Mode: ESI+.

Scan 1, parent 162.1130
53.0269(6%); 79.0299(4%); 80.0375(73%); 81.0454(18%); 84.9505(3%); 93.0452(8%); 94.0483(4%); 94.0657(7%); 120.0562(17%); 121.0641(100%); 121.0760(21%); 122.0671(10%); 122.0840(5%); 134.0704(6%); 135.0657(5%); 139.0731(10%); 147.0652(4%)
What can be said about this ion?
Ion formula probably C7H16NO3+. This scan alone may not settle the call. Some main peaks are unassigned, so the spectrum may be mixed. It comes off at 11.3 min.

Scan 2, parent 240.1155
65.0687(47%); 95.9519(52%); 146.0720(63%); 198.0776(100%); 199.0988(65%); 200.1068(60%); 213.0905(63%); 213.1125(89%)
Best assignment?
Probably not a sample metabolite as such: calcium adduct ion, CaC10H20N2O2+. It comes off at 11.3 min.

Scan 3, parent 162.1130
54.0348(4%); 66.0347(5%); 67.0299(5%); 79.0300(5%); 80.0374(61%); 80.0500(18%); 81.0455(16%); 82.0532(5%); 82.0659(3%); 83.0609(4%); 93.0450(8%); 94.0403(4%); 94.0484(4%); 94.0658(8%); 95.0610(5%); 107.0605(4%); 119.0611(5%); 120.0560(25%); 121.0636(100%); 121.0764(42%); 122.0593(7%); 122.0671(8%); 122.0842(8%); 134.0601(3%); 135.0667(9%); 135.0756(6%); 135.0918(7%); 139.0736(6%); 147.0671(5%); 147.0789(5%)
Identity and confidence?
The ion is C7H16NO3+. This scan alone may not settle the call. Some main peaks are unassigned, so the spectrum may be mixed. It comes off at 11.2 min.

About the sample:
Instrument: Q Exactive Plus
Study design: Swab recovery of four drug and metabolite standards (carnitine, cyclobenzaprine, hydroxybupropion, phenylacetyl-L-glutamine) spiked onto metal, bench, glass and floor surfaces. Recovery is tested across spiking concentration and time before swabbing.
Dose: 100 uM
Run type: standard
Material: phenylacetyl L-glutamine
Project: Swabbing Project Massive Documents data
